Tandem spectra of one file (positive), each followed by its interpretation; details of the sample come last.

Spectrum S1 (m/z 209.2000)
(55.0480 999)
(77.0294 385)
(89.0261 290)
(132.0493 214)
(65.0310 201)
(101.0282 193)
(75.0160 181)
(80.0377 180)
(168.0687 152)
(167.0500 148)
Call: Ion formula probably C13H25N2+. A better scan would help confirm this. Some main peaks are unassigned, so the spectrum may be mixed. Retention 1.6 min.

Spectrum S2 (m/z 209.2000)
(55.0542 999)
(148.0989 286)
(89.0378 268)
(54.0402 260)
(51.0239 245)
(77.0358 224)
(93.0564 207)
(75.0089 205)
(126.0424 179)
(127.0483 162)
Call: Ion formula C13H25N2+; adduct and structure open. A better scan would help confirm this. Confidence 0.96. Retention 1.6 min.
Annotated peaks: 51.0239: C4H3+ | 55.0542: C4H7+ | 89.0378: C7H5+
Possible structures for C13H24N2 [M+H]+ (probability): N,N'-dicyclohexylmethanimidamide, C(=NC1CCCCC1)NC1CCCCC1 0.13 | something else 0.87

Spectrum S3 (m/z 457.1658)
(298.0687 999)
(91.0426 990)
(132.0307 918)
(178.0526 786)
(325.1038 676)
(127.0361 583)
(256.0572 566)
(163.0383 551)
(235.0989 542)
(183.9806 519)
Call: Not annotated. Retention 1.6 min.

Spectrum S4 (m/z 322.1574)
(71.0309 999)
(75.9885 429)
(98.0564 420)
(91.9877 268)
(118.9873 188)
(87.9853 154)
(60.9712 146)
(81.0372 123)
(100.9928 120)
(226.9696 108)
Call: Not annotated. Retention 1.7 min.

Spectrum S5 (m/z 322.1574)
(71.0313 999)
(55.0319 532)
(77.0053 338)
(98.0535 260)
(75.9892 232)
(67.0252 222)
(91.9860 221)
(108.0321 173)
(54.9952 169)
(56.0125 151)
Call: Small ions: 56.0125 C2H2NO+. Retention 1.7 min.

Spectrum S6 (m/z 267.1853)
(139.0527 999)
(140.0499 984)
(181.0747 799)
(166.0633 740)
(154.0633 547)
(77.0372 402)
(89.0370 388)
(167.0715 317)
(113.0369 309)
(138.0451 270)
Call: Likely calcium adduct ion: CaC14H29NO+. Confidence 0.55. Retention 1.7 min.

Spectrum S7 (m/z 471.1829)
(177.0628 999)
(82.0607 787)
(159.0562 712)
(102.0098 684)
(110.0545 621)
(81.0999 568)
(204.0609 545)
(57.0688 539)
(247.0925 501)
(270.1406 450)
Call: Small ions: 57.0688 C4H9+. Retention 1.8 min.

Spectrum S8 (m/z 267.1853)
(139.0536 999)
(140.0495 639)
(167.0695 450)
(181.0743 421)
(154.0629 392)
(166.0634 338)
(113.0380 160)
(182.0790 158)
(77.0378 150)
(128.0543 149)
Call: Likely calcium adduct ion: CaC14H29NO+. Confidence 0.55. Retention 1.8 min.

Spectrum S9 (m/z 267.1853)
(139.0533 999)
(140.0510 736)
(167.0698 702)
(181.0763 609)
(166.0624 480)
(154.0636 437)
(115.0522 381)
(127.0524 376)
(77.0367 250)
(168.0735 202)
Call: Likely calcium adduct ion: CaC14H29NO+. Confidence 0.55. Retention 1.8 min.

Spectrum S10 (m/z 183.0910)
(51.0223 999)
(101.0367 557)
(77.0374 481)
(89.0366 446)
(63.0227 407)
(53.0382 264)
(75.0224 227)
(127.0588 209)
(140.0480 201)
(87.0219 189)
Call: Likely formula C12H10N2 ([M+H]+, ion C12H11N2+). Confidence 0.86. Retention 1.8 min.
Annotated peaks: 51.0223: C4H3+ | 53.0382: C4H5+ | 63.0227: C5H3+ | 77.0374: C6H5+ | 101.0367: C8H5+ (loss of C4H6N2) | 140.0480: C10H6N+ (loss of C2H5N)

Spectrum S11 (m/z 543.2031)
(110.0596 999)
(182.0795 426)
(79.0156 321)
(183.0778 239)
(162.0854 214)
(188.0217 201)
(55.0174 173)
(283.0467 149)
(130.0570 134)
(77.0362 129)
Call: Small ions: 55.0174 C3H3O+. Retention 1.8 min.

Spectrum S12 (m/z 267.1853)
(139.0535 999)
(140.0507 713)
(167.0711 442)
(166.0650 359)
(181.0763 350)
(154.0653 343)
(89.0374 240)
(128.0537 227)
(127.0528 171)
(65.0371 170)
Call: Likely calcium adduct ion: CaC14H29NO+. Confidence 0.55. Retention 1.8 min.

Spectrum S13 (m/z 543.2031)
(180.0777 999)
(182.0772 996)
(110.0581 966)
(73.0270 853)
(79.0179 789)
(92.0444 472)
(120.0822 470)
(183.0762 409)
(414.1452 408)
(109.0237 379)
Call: Small ions: 79.0179 C5H3O+, 73.0270 C3H5O2+. Retention 1.8 min.

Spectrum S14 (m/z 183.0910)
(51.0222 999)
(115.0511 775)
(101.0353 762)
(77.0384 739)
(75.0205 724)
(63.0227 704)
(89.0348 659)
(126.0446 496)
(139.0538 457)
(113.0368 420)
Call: Likely formula C12H10N2 ([M+H]+, ion C12H11N2+). Retention 1.8 min.

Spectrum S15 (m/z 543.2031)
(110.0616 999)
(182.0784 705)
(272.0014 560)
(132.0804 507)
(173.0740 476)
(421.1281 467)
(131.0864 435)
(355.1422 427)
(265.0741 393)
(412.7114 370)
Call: Unassigned. Retention 1.8 min.

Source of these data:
Source: Antarctic bacteria
Acquired on: Agilent QTOF
Preparation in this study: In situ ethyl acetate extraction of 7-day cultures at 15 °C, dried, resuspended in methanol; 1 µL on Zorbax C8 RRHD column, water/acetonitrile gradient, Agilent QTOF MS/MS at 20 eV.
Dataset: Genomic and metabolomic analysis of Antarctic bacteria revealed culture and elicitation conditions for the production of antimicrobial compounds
